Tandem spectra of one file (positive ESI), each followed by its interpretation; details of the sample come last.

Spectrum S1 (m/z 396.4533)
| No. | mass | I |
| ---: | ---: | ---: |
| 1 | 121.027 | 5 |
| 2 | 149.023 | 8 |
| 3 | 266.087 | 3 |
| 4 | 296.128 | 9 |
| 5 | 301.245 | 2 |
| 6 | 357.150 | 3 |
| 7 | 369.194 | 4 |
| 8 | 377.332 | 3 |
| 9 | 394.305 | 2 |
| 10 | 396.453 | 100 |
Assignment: No confident formula. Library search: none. Retention 1692 s.

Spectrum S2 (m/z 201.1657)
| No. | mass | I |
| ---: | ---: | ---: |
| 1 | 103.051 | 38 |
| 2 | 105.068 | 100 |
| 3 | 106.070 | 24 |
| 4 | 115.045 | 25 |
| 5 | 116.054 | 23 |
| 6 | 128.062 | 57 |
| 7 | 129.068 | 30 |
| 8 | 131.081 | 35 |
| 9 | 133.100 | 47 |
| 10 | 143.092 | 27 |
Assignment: No confident formula. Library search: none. Retention 1707 s.

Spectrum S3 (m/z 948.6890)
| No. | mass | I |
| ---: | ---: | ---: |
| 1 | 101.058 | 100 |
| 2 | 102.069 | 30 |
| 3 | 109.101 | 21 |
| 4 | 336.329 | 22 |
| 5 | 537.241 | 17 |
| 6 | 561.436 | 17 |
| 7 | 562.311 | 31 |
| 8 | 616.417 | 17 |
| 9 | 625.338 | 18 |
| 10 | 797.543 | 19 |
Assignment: Tentative composition C51H99NO12P+. (p = 0.58). Retention 1710 s.
Peaks:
101.058 C5H9O2+
109.101 C8H13+
537.241 C24H42O11P+
562.311 C27H49NO9P+
616.417 C29H63NO10P+

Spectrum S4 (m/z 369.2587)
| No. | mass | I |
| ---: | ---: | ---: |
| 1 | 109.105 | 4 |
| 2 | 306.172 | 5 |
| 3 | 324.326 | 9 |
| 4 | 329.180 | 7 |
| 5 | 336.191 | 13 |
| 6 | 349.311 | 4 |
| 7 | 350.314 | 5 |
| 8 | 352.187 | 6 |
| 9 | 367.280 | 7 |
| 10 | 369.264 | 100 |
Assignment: No confident formula. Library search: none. Retention 1692 s.

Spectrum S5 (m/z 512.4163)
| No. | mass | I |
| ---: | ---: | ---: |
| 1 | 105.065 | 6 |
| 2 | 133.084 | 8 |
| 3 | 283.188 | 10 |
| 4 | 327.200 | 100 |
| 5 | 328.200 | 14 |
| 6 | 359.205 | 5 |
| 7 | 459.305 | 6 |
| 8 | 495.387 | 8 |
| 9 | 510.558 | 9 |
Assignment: Ion C26H58NO8+, likely [M+NH4]+ of C26H54O8; structure open. (p = 0.75). Retention 1606 s.
Structure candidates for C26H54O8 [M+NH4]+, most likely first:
Dodecylheptaglycol, CCCCCCCCCCCCOCCOCCOCCOCCOCCOCCOCCO (0.48)
something else (0.52)
Peaks:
133.084 C6H13O3+
327.200 C14H31O8+ (C12H27N lost)
495.387 C26H55O8+ (NH3 lost)

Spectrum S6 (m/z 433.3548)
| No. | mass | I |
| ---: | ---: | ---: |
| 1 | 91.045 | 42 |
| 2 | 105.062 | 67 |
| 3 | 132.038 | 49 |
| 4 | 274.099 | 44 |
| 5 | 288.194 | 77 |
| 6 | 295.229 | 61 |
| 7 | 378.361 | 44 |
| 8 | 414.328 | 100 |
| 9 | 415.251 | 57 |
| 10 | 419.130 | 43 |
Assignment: No confident formula. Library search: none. Retention 1620 s.

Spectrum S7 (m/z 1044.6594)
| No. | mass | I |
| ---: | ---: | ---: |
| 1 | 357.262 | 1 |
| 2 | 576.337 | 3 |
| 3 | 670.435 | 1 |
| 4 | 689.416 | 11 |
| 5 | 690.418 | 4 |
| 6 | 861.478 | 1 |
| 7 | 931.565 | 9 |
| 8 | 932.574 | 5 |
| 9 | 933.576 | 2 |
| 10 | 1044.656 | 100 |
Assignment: Tentative composition C52H91N7NaO13+. (p = 0.59). Retention 1658 s.

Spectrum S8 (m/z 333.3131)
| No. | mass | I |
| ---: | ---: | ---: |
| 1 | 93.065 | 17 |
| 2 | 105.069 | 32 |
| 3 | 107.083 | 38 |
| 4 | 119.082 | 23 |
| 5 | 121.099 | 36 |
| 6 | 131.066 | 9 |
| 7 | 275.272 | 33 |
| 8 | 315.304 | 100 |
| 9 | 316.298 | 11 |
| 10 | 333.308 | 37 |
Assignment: Tentative composition C23H41O+. Another ion of the same compound would help confirm this. (p = 0.64). Retention 1682 s.
Peaks:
105.069 C8H9+
275.272 C20H35+ (C3H6O lost)
315.304 C23H39+ (H2O lost)

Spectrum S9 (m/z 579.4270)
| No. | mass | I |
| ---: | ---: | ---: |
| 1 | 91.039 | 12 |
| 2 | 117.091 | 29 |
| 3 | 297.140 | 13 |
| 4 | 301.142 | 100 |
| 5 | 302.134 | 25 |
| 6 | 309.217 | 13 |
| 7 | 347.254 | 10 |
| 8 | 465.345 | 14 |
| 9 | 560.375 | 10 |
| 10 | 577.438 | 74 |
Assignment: Small ions: 117.091 C6H13O2+, 91.039 C3H7O3+. No confident formula. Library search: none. Retention 1552 s.

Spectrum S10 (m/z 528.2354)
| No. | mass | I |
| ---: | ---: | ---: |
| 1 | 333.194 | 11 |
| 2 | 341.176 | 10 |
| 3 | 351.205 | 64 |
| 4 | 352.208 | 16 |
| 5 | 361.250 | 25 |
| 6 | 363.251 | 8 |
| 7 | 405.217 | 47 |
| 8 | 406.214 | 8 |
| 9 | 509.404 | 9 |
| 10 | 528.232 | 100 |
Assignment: Tentative formulas, best first: C25H39NO9P+ (83% of fragment height). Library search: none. Retention 1587 s.

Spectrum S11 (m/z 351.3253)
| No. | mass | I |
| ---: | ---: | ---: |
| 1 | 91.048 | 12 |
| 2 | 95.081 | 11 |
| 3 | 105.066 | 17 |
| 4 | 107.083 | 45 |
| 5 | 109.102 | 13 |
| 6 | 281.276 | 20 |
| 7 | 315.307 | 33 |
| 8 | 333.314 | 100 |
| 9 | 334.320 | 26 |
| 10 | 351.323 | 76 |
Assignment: Tentative composition C23H43O2+. Retention 1681 s.

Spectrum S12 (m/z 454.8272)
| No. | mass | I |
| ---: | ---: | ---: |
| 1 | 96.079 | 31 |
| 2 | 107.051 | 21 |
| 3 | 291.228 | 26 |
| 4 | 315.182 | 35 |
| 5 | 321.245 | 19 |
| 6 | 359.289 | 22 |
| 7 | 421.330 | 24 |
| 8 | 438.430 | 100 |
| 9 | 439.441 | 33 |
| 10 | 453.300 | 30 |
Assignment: No confident formula. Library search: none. Retention 1572 s.

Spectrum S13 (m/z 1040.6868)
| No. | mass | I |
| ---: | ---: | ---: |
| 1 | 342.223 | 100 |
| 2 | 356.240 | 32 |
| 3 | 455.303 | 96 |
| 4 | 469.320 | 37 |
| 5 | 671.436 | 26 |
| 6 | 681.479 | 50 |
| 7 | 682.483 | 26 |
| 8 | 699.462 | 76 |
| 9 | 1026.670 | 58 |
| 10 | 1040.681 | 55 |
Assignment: Tentative composition C52H94N7O14+. (p = 0.69). Retention 1557 s.
Structure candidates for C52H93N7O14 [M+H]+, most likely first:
Gageostatin A, CCC(C)CCCCCCCC(O)CC(=O)NC(CCC(=O)O)C(=O)NC(CC(C)C)C(=O)NC(CC(C)C)C(=O)NC(C(=O)NC(CC(=O)O)C(=O)NC(CC(C)C)C(=O)NC(CC(C)C)C(=O)O)C(C)C (0.18)
CC(C)CCCCCCCC(O)CC(=O)NC(CCC(=O)O)C(=O)NC(CC(=O)NC(CC(C)C)C(=O)NC(C(=O)NC(CC(=O)O)C(=O)NC(CC(C)C)C(=O)NC(CC(C)C)C(=O)O)C(C)C)CC(C)C (0.16)
CC(C)CCCCCCCCC(O)CC(=O)NC(CCC(=O)O)C(=O)NC(CC(C)C)C(=O)NC(CC(C)C)C(=O)NC(C(=O)NC(CC(=O)O)C(=O)NC(CC(C)C)C(=O)NC(CC(C)C)C(=O)O)C(C)C (0.09)
CCCCCCCCCCCC(O)CC(=O)NC(CCC(=O)O)C(=O)NC(CC(C)C)C(=O)NC(CC(C)C)C(=O)NC(C(=O)NC(CC(=O)O)C(=O)NC(CC(C)C)C(=O)NC(CC(C)C)C(=O)O)C(C)C (0.05)
something else (0.52)
Peaks:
1026.670 C51H92N7O14+ (CH2 lost)
1040.681 C52H94N7O14+ precursor

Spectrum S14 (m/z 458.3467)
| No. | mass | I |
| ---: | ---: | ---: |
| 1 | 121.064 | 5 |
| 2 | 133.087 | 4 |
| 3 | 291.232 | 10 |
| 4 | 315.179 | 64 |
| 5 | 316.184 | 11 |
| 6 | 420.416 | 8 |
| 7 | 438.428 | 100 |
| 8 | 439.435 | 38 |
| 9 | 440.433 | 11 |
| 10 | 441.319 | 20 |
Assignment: The ion is C25H48NO6+. This scan alone may not settle the call. Some main peaks are unassigned, so the spectrum may be mixed. Retention 1556 s.

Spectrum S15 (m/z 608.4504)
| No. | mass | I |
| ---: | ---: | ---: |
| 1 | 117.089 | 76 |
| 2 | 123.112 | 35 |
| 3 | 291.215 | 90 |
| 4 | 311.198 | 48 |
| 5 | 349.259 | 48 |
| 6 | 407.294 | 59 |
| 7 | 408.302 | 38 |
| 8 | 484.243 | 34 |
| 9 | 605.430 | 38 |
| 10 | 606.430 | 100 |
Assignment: No confident formula. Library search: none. Retention 1626 s.

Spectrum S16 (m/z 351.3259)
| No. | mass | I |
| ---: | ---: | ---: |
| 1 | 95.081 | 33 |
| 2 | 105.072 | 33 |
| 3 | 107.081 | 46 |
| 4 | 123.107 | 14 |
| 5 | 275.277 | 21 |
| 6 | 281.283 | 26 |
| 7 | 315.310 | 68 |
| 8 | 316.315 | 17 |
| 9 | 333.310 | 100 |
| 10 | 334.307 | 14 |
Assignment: Tentative composition C23H43O2+. Some main peaks are unassigned, so the spectrum may be mixed. Retention 1717 s.

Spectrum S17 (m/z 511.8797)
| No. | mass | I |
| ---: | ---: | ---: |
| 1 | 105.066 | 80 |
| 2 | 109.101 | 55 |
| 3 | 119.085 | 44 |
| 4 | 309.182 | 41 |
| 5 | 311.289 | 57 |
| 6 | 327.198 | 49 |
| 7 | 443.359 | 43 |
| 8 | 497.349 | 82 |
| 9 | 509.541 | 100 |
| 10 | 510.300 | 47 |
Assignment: Small ions: 119.085 C9H11+, 109.101 C8H13+. No confident formula. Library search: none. Retention 1672 s.

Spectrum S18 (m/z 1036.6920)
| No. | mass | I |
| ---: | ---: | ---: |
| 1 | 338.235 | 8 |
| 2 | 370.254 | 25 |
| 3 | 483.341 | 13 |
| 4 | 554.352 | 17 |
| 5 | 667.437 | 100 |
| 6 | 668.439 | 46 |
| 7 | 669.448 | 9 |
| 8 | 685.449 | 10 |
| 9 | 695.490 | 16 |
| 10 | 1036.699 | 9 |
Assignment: [M+H]+ of C53H93N7O13; a weak lead is CC(C)CCCCCCCCCCC1OC(=O)C(CC(C)C)NC(=O)C(CC(C)C)NC(=O)C(CC(=O)O)NC(=O)C(C(C)C)NC(=O)C(CC(C)C)NC(=O)C(CC(C)C)NC(=O)C(CCC(=O)O)NC1=O or something close to it. (p = 0.51). Retention 1703 s.
Structure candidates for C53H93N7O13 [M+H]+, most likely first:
CC(C)CCCCCCCCCCC1OC(=O)C(CC(C)C)NC(=O)C(CC(C)C)NC(=O)C(CC(=O)O)NC(=O)C(C(C)C)NC(=O)C(CC(C)C)NC(=O)C(CC(C)C)NC(=O)C(CCC(=O)O)NC1=O (0.06)
Surfactin C, CC(C)CCCCCCCCCC1CC(O)=NC(CCC(=O)O)C(O)=NC(CC(C)C)C(O)=NC(CC(C)C)C(O)=NC(C(C)C)C(O)=NC(CC(=O)O)C(O)=NC(CC(C)C)C(O)=NC(CC(C)C)C(=O)O1 (0.04)
something else (0.90)

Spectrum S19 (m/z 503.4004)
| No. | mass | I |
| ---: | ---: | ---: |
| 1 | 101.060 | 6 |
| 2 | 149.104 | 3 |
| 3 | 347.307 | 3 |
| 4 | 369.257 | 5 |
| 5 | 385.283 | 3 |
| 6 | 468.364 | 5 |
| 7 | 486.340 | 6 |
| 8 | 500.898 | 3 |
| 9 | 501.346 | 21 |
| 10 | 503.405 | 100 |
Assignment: Small ions: 101.060 C5H9O2+. No confident formula. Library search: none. Retention 1689 s.

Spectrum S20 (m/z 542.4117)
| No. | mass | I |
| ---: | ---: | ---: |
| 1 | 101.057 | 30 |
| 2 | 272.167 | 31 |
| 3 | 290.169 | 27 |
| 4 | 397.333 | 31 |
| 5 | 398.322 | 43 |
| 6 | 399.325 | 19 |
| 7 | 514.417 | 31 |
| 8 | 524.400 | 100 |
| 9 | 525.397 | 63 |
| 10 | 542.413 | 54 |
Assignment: Precursor loses H2O to 524.400, CO to 514.417. No confident formula. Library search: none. Retention 1603 s.

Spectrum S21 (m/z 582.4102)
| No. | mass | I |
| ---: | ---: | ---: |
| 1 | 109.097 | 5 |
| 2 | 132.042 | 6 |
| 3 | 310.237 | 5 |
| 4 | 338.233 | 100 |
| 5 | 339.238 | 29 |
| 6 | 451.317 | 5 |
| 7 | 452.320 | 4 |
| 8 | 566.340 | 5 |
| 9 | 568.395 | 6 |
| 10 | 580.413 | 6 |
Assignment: Ion C31H56N3O7+, likely [M+H]+ of C31H55N3O7; structure open. (p = 0.75). Retention 1558 s.
Structure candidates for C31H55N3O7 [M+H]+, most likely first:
CCCCCCCCCCCC1CC(=O)NC(CCC(=O)O)C(=O)NC(CC(C)C)C(=O)NC(CC(C)C)C(=O)O1 (0.48)
something else (0.52)
Peaks:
310.237 C18H32NO3+
338.233 C19H32NO4+
568.395 C30H54N3O7+ (CH2 lost)

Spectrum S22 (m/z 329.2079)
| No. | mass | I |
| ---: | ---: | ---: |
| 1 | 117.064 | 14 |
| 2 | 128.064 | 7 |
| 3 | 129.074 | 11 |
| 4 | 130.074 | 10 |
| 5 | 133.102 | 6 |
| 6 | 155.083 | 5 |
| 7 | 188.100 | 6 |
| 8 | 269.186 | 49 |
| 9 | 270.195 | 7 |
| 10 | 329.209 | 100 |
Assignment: Precursor loses C2H4O2 to 269.186. No confident formula. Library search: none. Retention 1587 s.

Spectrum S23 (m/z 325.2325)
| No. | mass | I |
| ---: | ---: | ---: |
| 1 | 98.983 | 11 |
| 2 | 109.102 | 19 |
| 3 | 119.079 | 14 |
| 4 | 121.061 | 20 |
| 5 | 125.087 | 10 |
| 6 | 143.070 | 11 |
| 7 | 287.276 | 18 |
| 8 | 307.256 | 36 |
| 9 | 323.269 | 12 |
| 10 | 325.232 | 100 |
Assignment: Small ions: 109.102 C8H13+. No confident formula. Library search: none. Retention 1566 s.

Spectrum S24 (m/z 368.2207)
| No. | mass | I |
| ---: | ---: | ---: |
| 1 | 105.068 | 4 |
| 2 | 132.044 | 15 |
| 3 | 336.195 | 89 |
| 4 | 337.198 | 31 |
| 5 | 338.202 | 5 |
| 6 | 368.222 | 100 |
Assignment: Tentative composition C23H30NO3+. (p = 0.54). Retention 1697 s.
Peaks:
132.044 C8H6NO+
336.195 C22H26NO2+ (CH4O lost)
368.222 C23H30NO3+ precursor

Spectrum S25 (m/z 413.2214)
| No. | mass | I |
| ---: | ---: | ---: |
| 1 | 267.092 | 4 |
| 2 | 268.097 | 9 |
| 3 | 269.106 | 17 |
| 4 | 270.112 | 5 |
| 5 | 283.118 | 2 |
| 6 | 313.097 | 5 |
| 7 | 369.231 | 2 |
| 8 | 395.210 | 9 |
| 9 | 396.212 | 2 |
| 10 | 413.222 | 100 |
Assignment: Likely 8-[4-(acridin-9-ylamino)phenyl]octanoic acid, O=C(O)CCCCCCCc1ccc(Nc2c3ccccc3nc3ccccc23)cc1 (C27H28N2O2, [M+H]+). (p = 0.71). Retention 1584 s.
Structure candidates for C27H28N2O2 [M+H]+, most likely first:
8-[4-(acridin-9-ylamino)phenyl]octanoic acid, O=C(O)CCCCCCCc1ccc(Nc2c3ccccc3nc3ccccc23)cc1 (0.71)
something else (0.29)
Peaks:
267.092 C19H11N2+ (C8H18O2 lost)
268.097 C19H12N2+•
269.106 C19H13N2+ (*c1ccc(Nc2c3ccccc3nc3ccccc23)cc1)
313.097 C20H13N2O2+ (C7H16 lost)
369.231 C26H29N2+ (CO2 lost)
395.210 C27H27N2O+ (H2O lost)
413.222 C27H29N2O2+ precursor

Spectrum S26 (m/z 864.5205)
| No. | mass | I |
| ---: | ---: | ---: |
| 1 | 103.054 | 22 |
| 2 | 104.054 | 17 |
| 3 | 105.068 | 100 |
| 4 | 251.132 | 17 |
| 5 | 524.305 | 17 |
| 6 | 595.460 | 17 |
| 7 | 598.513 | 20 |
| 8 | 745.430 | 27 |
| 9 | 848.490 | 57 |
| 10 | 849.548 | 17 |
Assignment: Small ions: 103.054 C8H7+. No confident formula. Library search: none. Retention 1616 s.

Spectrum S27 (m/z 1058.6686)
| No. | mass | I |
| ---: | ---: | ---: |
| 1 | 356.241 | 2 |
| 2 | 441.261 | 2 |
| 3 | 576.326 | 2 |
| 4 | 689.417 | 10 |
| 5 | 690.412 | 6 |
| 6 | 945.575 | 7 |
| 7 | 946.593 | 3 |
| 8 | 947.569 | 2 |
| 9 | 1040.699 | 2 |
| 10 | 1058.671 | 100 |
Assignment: [M+Na]+ of C53H93N7O13; a weak lead is Surfactin C, CC(C)CCCCCCCCCC1CC(O)=NC(CCC(=O)O)C(O)=NC(CC(C)C)C(O)=NC(CC(C)C)C(O)=NC(C(C)C)C(O)=NC(CC(=O)O)C(O)=NC(CC(C)C)C(O)=NC(CC(C)C)C(=O)O1 or something close to it. (p = 0.69). Retention 1706 s.
Structure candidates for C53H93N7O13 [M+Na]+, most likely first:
Surfactin C, CC(C)CCCCCCCCCC1CC(O)=NC(CCC(=O)O)C(O)=NC(CC(C)C)C(O)=NC(CC(C)C)C(O)=NC(C(C)C)C(O)=NC(CC(=O)O)C(O)=NC(CC(C)C)C(O)=NC(CC(C)C)C(=O)O1 (0.29)
something else (0.71)

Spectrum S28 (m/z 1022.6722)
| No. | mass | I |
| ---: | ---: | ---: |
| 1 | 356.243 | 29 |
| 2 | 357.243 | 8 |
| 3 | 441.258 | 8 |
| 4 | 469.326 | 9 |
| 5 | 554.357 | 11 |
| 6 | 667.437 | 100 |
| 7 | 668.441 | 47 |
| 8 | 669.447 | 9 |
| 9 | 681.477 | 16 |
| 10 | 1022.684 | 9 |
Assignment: Likely Surfactin B, CC(C)CCCCCCCCC1CC(=O)NC(CCC(=O)O)C(=O)NC(CC(C)C)C(=O)NC(CC(C)C)C(=O)NC(C(C)C)C(=O)NC(CC(=O)O)C(=O)NC(CC(C)C)C(=O)NC(CC(C)C)C(=O)O1 or a close isomer (C52H91N7O13, [M+H]+). Likely class: Peptidomimetics. (p = 0.75). Retention 1644 s.
Structure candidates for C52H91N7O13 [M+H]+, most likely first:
Surfactin B, CC(C)CCCCCCCCC1CC(=O)NC(CCC(=O)O)C(=O)NC(CC(C)C)C(=O)NC(CC(C)C)C(=O)NC(C(C)C)C(=O)NC(CC(=O)O)C(=O)NC(CC(C)C)C(=O)NC(CC(C)C)C(=O)O1 (0.20)
Surfactin, CCCCCCCCCCCC1CC(=O)NC(CCC(=O)O)C(=O)NC(CC(C)C)C(=O)NC(CC(C)C)C(=O)NC(C(C)C)C(=O)NC(CC(=O)O)C(=O)NC(CC(C)C)C(=O)NC(CC(C)C)C(=O)O1 (0.05)
something else (0.75)

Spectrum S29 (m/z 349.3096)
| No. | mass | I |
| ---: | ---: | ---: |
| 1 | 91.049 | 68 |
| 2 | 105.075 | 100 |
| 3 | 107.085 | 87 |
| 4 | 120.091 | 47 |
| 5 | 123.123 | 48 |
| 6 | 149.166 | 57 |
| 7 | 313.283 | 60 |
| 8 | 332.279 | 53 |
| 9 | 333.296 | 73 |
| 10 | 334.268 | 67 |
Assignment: Small ions: 107.085 C8H11+. No confident formula. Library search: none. Retention 1608 s.

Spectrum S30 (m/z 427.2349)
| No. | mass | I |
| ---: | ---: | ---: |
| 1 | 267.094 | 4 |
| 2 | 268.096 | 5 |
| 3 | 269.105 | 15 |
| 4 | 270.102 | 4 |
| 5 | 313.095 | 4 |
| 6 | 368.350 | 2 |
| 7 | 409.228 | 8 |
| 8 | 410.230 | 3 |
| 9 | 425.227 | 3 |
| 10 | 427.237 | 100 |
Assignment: Likely 9-[4-(acridin-9-ylamino)phenyl]nonanoic acid, O=C(O)CCCCCCCCc1ccc(Nc2c3ccccc3nc3ccccc23)cc1 (C28H30N2O2, [M+H]+). (p = 0.71). Retention 1678 s.
Structure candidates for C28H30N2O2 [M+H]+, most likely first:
9-[4-(acridin-9-ylamino)phenyl]nonanoic acid, O=C(O)CCCCCCCCc1ccc(Nc2c3ccccc3nc3ccccc23)cc1 (0.71)
something else (0.29)
Peaks:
269.105 C19H13N2+ (*c1ccc(Nc2c3ccccc3nc3ccccc23)cc1)
270.102 C20H14O+•
313.095 C20H13N2O2+ (C8H18 lost)
409.228 C28H29N2O+ (H2O lost)
427.237 C28H31N2O2+ precursor

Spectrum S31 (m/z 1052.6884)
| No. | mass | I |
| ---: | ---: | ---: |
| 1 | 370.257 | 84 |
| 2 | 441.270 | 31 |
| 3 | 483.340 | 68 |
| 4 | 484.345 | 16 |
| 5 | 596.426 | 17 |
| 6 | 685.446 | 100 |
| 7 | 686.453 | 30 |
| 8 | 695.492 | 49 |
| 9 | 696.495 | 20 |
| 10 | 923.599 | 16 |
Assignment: No confident formula. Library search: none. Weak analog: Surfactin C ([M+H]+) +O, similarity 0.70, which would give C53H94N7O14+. Retention 1675 s.

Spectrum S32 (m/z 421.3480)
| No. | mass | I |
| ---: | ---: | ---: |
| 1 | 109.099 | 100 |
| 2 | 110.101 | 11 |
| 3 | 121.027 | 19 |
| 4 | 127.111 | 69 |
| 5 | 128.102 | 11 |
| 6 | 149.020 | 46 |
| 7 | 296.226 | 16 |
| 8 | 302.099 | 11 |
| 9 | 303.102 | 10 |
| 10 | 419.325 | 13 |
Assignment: No confident formula. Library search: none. Retention 1713 s.

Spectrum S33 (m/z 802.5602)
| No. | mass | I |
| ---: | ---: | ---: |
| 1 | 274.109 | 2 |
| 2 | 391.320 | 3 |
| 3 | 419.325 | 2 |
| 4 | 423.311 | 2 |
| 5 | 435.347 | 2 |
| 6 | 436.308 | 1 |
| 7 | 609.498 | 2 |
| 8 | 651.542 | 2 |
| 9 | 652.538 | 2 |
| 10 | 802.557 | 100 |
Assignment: No confident formula. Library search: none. Retention 1690 s.

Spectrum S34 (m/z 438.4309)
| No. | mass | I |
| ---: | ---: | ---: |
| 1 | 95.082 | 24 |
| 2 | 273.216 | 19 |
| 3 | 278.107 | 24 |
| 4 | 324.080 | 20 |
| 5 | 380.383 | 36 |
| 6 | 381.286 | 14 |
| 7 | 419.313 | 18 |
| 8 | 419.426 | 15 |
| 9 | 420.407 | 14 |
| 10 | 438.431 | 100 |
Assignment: Tentative composition C28H56NO2+. Some main peaks are unassigned, so the spectrum may be mixed. Retention 1552 s.

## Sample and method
Sample origin: Streptomyces
Instrument: micrOTOF-Q II
Sample: medium: A1 liquid medium; setting: deep sea; extract: ethyl acetate; method: C18 reverse phase, ESI positive, micrOTOF-Q II; insecticidal activity class: C; material: bacterial culture extract
Data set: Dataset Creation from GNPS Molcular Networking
Keywords: Marine, Bacteria
Repository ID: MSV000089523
